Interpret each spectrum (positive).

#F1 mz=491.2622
491.2594/999 [C25H40NaO8+ (precursor)], 83.0493/165 [C5H7O+], 107.0857/153 [C8H11+], 79.0546/135 [C6H7+], 95.0493/130 [C6H7O+], 71.0496/117 [C4H7O+], 123.0809/77 [C8H11O+], 127.1121/75 [C8H15O+], 99.0443/73 [C5H7O2+], 81.0336/72 [C5H5O+]
Annotation: Tentative composition C25H40NaO8+. A better scan would help confirm this. RT = 4.1 min

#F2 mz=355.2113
355.2122/999 [C19H31O6+ (precursor)], 83.0858/829 [C6H11+], 167.0706/747 [C9H11O3+], 175.0971/697 [C8H15O4+], 125.0962/509 [C8H13O+], 111.0804/456 [C7H11O+], 97.1014/405 [C7H13+], 139.0753/374 [C8H11O2+], 189.1122/313 [C9H17O4+], 129.0910/272 [C7H13O2+]
Annotation: Tentative composition C19H31O6+. RT = 4.1 min

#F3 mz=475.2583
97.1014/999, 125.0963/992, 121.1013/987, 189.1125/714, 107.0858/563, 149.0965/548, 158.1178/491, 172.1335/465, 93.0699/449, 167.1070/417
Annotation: Formula candidates: C29H35N2O4+ 0.13. By mass alone: 172.1335 C9H18NO2+, 158.1178 C8H16NO2+, 149.0965 C10H13O+, 125.0963 C8H13O+, 121.1013 C9H13+, 107.0858 C8H11+, 97.1014 C7H13+, 93.0699 C7H9+. RT = 4.1 min

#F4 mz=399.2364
399.2381/999 [C19H36NaO7+ (precursor)], 197.0124/402, 137.0598/401 [C8H9O2+], 125.0962/367 [C8H13O+], 97.1013/290 [C7H13+], 189.1122/269 [C9H17O4+], 81.0702/186 [C6H9+], 155.0704/162 [C8H11O3+], 183.0998/148 [C8H16NaO3+], 173.0813/145 [C8H13O4+]
Annotation: Tentative composition C19H36NaO7+. RT = 4.1 min

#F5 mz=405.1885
405.1881/999 [C20H30NaO7+ (precursor)], 131.0856/321 [C10H11+], 149.0964/279 [C10H13O+], 249.1101/109 [C12H18NaO4+], 107.0855/105 [C8H11+], 149.0582/90 [C7H10NaO2+], 95.0493/86 [C6H7O+], 167.0706/78 [C9H11O3+], 123.0805/63 [C8H11O+], 105.0699/60 [C8H9+]
Annotation: Ion C20H30NaO7+, likely [M+Na]+ of C20H30O7; structure open. A better scan would help confirm this. RT = 4.1 min

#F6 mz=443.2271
231.0545/999, 125.0963/804 [C8H13O+], 123.0807/769 [C8H11O+], 109.1013/682 [C8H13+], 81.0701/581 [C6H9+], 95.0857/569 [C7H11+], 93.0701/530 [C7H9+], 107.0857/424 [C8H11+], 79.0545/411 [C6H7+], 67.0546/385 [C5H7+]
Annotation: Tentative composition C20H36NaO9+. Another ion of the same compound would help confirm this. RT = 4.1 min

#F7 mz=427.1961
427.1934/999 [C19H32NaO9+ (precursor)], 177.0550/206 [C10H9O3+], 267.1205/161 [C12H20NaO5+], 123.0440/97 [C7H7O2+], 125.0962/88 [C8H13O+], 183.0629/86 [C7H12NaO4+], 275.1280/86 [C16H19O4+], 209.0793/78 [C9H14NaO4+], 71.0860/75 [C5H11+], 211.0949/71 [C9H16NaO4+]
Annotation: Tentative composition C19H32NaO9+. A better scan would help confirm this. RT = 4.1 min

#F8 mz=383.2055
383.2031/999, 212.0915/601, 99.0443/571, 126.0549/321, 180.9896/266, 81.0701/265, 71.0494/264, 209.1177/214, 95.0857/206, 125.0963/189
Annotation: Formula candidates: C14H32N4O6P+ 0.27; C19H28N4NaO3+ 0.09. By mass alone: 126.0549 C6H8NO2+, 125.0963 C8H13O+, 99.0443 C5H7O2+, 95.0857 C7H11+, 81.0701 C6H9+, 71.0494 C4H7O+. RT = 4.1 min

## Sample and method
Organism: Homo sapiens
Acquired on: Q Exactive
Run details: material: feces; swab type: S2; method: C18 RP-UHPLC Q Exactive positive; extract: 90% methanol
Dataset: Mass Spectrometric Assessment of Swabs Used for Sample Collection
Tags: Swab, metabolomics, GNPS, feces
Repository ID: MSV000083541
